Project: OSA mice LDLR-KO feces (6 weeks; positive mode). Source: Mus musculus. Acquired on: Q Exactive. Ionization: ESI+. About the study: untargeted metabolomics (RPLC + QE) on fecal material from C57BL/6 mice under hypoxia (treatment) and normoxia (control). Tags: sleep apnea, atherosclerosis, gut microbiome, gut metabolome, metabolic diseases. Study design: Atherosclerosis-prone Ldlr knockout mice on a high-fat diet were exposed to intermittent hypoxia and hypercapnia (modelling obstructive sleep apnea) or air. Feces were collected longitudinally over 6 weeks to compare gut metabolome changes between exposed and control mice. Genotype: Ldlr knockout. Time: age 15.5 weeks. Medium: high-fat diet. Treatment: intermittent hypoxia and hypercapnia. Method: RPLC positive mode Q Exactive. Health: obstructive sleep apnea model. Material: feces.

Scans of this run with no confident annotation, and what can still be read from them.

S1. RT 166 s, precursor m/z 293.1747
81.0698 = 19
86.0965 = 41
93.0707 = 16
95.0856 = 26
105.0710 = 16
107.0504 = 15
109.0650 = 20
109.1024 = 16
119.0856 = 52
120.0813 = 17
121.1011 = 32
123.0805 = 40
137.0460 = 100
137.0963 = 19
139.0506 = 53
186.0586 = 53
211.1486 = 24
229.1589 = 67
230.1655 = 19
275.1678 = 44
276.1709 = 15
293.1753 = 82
Losses from the precursor: CH2O2 + H2O to 229.1589. Fragments with one fitting formula: 121.1011 C9H13+, 120.0813 C8H10N+, 119.0856 C9H11+, 109.1024 C8H13+, 105.0710 C8H9+, 95.0856 C7H11+, 93.0707 C7H9+, 86.0965 C5H12N+, 81.0698 C6H9+. Possible markers: 120.0813 (phenylalanine immonium), 86.0965 (leucine or isoleucine immonium). No confident formula. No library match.

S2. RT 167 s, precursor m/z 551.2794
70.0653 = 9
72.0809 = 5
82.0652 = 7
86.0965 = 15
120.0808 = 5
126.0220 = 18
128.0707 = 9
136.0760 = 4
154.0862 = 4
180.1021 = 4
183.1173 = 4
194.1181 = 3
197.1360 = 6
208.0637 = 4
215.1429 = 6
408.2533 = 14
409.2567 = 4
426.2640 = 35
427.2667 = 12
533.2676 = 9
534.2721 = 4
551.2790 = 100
Losses from the precursor: H2O to 533.2676. Fragments with one fitting formula: 120.0808 C8H10N+, 86.0965 C5H12N+, 82.0652 C5H8N+, 72.0809 C4H10N+, 70.0653 C4H8N+. Possible markers: 86.0965 (leucine or isoleucine immonium), 70.0653 (proline immonium). Ranked ion formulas (unconfirmed): C28H43N2O7S+ (score 0.24, explains 96%). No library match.

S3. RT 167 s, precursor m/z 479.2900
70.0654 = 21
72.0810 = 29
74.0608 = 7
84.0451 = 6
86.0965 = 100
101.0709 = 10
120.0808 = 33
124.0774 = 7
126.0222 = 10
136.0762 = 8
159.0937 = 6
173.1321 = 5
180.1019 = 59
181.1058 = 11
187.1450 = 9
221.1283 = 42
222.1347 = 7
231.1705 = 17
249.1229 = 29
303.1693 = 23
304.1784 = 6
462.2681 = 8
C24H39N4O6+; most likely C24H38N4O6 as [M+H]+. No structure assigned. Estimated probability 0.81.
Peak assignments: 70.0654 C4H8N+ | 72.0810 C4H10N+ | 74.0608 C3H8NO+ | 84.0451 C4H6NO+ | 86.0965 C5H12N+ | 101.0709 C4H9N2O+ | 120.0808 C8H10N+ | 136.0762 C8H10NO+ | 173.1321 C13H17+ | 180.1019 C10H14NO2+ | 187.1450 C9H19N2O2+ | 221.1283 C12H17N2O2+ | 222.1347 C9H20NO5+ | 231.1705 C11H23N2O3+ | 249.1229 C13H17N2O3+ | 303.1693 C17H23N2O3+

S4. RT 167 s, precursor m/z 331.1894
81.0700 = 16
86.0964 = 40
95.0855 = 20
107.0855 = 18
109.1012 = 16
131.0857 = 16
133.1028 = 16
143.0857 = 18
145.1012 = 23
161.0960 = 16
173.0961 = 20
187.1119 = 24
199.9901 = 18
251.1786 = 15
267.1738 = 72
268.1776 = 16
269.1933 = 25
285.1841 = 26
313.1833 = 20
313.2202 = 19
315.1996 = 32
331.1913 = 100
Losses from the precursor: CH2O2 to 285.1841, CH2O2 + H2O to 267.1738. Fragments with one fitting formula: 145.1012 C11H13+, 143.0857 C11H11+, 131.0857 C10H11+, 109.1012 C8H13+, 107.0855 C8H11+, 95.0855 C7H11+, 86.0964 C5H12N+, 81.0700 C6H9+. Possible markers: 86.0964 (leucine or isoleucine immonium). No confident formula. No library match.

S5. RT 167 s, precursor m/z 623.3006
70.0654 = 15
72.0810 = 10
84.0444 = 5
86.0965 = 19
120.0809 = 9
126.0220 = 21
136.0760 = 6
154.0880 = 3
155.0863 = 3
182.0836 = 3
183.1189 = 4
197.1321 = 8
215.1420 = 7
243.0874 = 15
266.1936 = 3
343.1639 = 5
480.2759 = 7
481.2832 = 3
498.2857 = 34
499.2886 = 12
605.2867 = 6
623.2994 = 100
Fragments with one fitting formula: 155.0863 C12H11+, 120.0809 C8H10N+, 86.0965 C5H12N+, 84.0444 C4H6NO+, 72.0810 C4H10N+, 70.0654 C4H8N+. Possible markers: 120.0809 (phenylalanine immonium), 86.0965 (leucine or isoleucine immonium), 84.0444 (glutamate or glutamine fragment). No confident formula. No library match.

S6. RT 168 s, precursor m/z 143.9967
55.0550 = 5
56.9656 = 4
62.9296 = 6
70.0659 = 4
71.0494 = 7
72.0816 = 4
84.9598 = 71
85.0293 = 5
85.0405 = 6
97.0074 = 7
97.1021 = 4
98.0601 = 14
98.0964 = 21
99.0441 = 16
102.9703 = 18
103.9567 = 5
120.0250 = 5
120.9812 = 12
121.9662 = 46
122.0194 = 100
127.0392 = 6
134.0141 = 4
No confident formula. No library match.

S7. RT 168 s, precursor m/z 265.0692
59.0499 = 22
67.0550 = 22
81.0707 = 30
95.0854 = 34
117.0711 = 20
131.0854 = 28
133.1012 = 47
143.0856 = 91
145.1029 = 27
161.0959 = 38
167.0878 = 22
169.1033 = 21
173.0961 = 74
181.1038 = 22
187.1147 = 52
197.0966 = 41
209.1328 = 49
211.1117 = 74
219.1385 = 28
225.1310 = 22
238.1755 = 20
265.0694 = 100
The ion is C12H10N4NaO2+. Another ion of the same compound would help confirm this. Much of the strong signal is not assigned to this ion.

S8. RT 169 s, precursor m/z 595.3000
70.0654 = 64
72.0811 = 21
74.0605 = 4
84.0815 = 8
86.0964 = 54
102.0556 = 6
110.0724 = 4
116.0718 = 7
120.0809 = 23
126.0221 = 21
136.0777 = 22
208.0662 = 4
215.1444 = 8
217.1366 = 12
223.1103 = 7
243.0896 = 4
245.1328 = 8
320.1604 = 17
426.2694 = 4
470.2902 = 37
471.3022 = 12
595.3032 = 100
Fragments with one fitting formula: 120.0809 C8H10N+, 116.0718 C5H10NO2+, 102.0556 C4H8NO2+, 86.0964 C5H12N+, 84.0815 C5H10N+, 74.0605 C3H8NO+, 72.0811 C4H10N+, 70.0654 C4H8N+. Possible markers: 120.0809 (phenylalanine immonium), 86.0964 (leucine or isoleucine immonium), 70.0654 (proline immonium). No confident formula. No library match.

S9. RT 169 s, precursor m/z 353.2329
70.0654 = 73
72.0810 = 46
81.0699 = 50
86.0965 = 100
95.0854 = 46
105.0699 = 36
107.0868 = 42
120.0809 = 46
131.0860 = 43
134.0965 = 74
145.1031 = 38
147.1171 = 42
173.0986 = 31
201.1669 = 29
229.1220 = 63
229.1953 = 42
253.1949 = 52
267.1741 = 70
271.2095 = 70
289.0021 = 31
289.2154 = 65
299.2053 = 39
Fragments with one fitting formula: 147.1171 C11H15+, 134.0965 C9H12N+, 131.0860 C10H11+, 120.0809 C8H10N+, 107.0868 C8H11+, 105.0699 C8H9+, 95.0854 C7H11+, 86.0965 C5H12N+, 81.0699 C6H9+, 72.0810 C4H10N+, 70.0654 C4H8N+. Possible markers: 120.0809 (phenylalanine immonium), 86.0965 (leucine or isoleucine immonium), 70.0654 (proline immonium). Ranked ion formulas (unconfirmed): C21H29N4O+ (score 0.15, explains 82%). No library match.

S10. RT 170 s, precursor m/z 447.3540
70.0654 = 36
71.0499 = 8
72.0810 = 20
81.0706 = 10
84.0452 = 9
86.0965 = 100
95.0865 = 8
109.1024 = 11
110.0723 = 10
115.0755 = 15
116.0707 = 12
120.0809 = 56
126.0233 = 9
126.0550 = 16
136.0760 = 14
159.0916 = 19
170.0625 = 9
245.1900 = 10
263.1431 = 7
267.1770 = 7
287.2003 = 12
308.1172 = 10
Fragments with one fitting formula: 159.0916 C10H11N2+, 120.0809 C8H10N+, 116.0707 C5H10NO2+, 95.0865 C7H11+, 86.0965 C5H12N+, 84.0452 C4H6NO+, 81.0706 C6H9+, 72.0810 C4H10N+, 71.0499 C4H7O+, 70.0654 C4H8N+. Possible markers: 159.0916 (tryptophan immonium), 120.0809 (phenylalanine immonium), 86.0965 (leucine or isoleucine immonium). No confident formula. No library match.

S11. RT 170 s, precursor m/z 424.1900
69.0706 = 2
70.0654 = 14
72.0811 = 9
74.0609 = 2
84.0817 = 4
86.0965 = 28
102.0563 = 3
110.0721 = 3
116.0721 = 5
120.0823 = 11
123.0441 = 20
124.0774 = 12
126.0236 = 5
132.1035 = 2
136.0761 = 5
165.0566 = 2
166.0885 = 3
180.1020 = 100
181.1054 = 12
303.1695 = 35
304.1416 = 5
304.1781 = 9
Fragments with one fitting formula: 86.0965 C5H12N+, 72.0811 C4H10N+, 70.0654 C4H8N+. Possible markers: 86.0965 (leucine or isoleucine immonium). No confident formula. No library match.

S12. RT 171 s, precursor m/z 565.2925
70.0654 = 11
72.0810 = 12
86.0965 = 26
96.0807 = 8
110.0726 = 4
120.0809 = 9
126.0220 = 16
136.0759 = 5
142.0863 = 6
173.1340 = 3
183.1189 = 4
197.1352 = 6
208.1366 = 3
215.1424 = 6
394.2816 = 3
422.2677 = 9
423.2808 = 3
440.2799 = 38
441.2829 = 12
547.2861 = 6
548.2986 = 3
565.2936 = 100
Fragments with one fitting formula: 120.0809 C8H10N+, 96.0807 C6H10N+, 86.0965 C5H12N+, 72.0810 C4H10N+, 70.0654 C4H8N+. Possible markers: 120.0809 (phenylalanine immonium), 86.0965 (leucine or isoleucine immonium), 70.0654 (proline immonium). No confident formula. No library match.

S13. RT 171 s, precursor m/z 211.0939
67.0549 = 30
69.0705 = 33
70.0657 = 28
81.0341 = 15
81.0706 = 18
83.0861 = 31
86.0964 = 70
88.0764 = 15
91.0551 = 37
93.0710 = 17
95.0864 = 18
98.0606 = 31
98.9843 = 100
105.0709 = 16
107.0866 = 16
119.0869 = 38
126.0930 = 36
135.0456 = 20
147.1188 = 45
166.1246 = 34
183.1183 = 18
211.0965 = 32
Fragments with one fitting formula: 95.0864 C7H11+, 83.0861 C6H11+, 81.0706 C6H9+, 69.0705 C5H9+, 67.0549 C5H7+. No confident formula. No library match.

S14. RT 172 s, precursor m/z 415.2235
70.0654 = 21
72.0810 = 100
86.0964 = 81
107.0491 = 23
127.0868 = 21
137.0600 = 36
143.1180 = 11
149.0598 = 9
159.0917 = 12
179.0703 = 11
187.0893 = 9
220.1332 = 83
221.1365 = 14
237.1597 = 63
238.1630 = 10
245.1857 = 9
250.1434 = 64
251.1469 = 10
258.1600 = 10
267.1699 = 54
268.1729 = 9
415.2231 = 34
C23H31N2O5+; most likely C23H30N2O5 as [M+H]+. No structure assigned. This scan alone may not settle the call. Estimated probability 0.75.
Peak assignments: 70.0654 C4H8N+ | 72.0810 C4H10N+ | 86.0964 C5H12N+ | 107.0491 C7H7O+ | 127.0868 C6H11N2O+ | 137.0600 C8H9O2+ | 143.1180 C7H15N2O+ | 149.0598 C9H9O2+ | 159.0917 C10H11N2+ | 179.0703 C10H11O3+ | 220.1332 C13H18NO2+ | 237.1597 C13H21N2O2+ | 245.1857 C12H25N2O3+ | 250.1434 C14H20NO3+ | 267.1699 C14H23N2O3+ | 415.2231 precursor
Chance of each structure for C23H30N2O5 [M+H]+: COc1cc(CCC(=O)NCCCCNC(=O)CCc2ccc(O)cc2)ccc1O (in silico) (0.14) | something else (0.86)

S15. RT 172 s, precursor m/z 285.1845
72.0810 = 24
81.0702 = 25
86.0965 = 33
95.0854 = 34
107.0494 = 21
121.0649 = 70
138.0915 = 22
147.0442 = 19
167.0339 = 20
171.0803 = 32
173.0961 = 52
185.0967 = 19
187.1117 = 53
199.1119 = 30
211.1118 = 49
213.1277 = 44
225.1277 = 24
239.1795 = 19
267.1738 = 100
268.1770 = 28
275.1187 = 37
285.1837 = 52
Losses from the precursor: H2O to 267.1738, CH2O2 to 239.1795. Fragments with one fitting formula: 95.0854 C7H11+, 86.0965 C5H12N+, 81.0702 C6H9+, 72.0810 C4H10N+. Possible markers: 86.0965 (leucine or isoleucine immonium). No confident formula. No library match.

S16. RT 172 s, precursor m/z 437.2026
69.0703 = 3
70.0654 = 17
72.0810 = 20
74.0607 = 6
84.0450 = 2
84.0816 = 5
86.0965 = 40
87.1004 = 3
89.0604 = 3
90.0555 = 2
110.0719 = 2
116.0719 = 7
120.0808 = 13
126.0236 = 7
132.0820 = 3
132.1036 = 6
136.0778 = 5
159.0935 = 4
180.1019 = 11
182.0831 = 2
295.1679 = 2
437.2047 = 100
Tentative composition C23H30N2NaO5+. Another ion of the same compound would help confirm this. Estimated probability 0.70.
Peak assignments: 69.0703 C5H9+ | 70.0654 C4H8N+ | 72.0810 C4H10N+ | 74.0607 C3H8NO+ | 84.0450 C4H6NO+ | 84.0816 C5H10N+ | 86.0965 C5H12N+ | 90.0555 C3H8NO2+ | 116.0719 C5H10NO2+ | 120.0808 C8H10N+ | 132.0820 C9H10N+ | 180.1019 C10H14NO2+ | 437.2047 precursor

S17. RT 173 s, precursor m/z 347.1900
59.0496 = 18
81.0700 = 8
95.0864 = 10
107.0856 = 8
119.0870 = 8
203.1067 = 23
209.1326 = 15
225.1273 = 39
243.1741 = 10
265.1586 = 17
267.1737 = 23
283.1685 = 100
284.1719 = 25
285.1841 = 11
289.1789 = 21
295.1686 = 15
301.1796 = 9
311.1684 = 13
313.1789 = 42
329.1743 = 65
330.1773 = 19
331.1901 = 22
Losses from the precursor: 2 H2O to 311.1684. Fragments with one fitting formula: 107.0856 C8H11+, 95.0864 C7H11+, 81.0700 C6H9+, 59.0496 C3H7O+. No confident formula. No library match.

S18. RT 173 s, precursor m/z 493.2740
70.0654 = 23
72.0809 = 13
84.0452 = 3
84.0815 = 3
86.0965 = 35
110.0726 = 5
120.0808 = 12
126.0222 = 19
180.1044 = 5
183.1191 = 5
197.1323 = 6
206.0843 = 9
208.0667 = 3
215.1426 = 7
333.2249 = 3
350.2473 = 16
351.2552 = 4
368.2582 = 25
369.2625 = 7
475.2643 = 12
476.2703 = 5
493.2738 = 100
Losses from the precursor: H2O to 475.2643. Fragments with one fitting formula: 120.0808 C8H10N+, 86.0965 C5H12N+, 84.0815 C5H10N+, 84.0452 C4H6NO+, 72.0809 C4H10N+, 70.0654 C4H8N+. Possible markers: 120.0808 (phenylalanine immonium), 86.0965 (leucine or isoleucine immonium), 70.0654 (proline immonium). Ranked ion formulas (unconfirmed): C26H41N2O5S+ (score 0.32, explains 100%). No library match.

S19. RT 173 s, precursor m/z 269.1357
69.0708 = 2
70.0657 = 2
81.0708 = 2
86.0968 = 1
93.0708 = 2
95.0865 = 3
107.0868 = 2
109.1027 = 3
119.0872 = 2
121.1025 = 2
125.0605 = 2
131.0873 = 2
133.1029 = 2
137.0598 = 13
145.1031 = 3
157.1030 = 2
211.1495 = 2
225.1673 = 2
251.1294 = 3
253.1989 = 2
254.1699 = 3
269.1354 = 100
Fragments with one fitting formula: 95.0865 C7H11+, 93.0708 C7H9+, 86.0968 C5H12N+, 81.0708 C6H9+, 70.0657 C4H8N+, 69.0708 C5H9+. No confident formula. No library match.

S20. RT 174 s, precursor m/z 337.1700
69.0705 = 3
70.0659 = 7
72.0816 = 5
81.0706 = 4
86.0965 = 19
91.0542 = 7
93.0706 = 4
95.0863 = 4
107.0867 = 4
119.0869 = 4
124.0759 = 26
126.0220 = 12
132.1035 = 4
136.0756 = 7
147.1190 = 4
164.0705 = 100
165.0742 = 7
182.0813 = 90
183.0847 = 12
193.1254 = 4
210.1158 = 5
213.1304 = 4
Fragments with one fitting formula: 91.0542 C7H7+, 86.0965 C5H12N+, 72.0816 C4H10N+, 70.0659 C4H8N+. Possible markers: 86.0965 (leucine or isoleucine immonium). No confident formula. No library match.

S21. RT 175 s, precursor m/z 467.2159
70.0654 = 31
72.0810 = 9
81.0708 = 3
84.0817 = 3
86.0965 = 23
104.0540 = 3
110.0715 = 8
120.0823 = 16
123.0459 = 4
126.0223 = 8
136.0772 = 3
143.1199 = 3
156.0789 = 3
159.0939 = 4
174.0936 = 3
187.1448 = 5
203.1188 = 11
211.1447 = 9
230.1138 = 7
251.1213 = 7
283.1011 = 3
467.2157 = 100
Tentatively JBIR-94, COc1cc(CCC(=O)NCCCCNC(=O)CCc2ccc(O)c(OC)c2)ccc1O (C24H32N2O6, [M+Na]+). Another ion of the same compound would help confirm this. Estimated probability 0.54.
Peak assignments: 70.0654 C4H8N+ | 72.0810 C4H10N+ | 81.0708 C6H9+ | 84.0817 C5H10N+ | 86.0965 C5H12N+ | 156.0789 C9H11NNa+ | 203.1188 C12H15N2O+ | 230.1138 C12H17NNaO2+ | 467.2157 precursor

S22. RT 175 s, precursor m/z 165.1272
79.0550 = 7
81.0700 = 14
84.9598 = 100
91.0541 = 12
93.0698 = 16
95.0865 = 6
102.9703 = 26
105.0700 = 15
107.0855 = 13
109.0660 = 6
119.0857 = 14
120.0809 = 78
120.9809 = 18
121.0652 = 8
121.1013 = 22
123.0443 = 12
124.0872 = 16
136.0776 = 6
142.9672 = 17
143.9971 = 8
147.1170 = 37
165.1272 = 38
Losses from the precursor: H2O to 147.1170, C2H6O to 119.0857. Fragments with one fitting formula: 147.1170 C11H15+, 121.1013 C9H13+, 120.0809 C8H10N+, 119.0857 C9H11+, 109.0660 C7H9O+, 107.0855 C8H11+, 105.0700 C8H9+, 95.0865 C7H11+, 93.0698 C7H9+, 91.0541 C7H7+, 81.0700 C6H9+, 79.0550 C6H7+. Possible markers: 120.0809 (phenylalanine immonium). No confident formula. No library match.
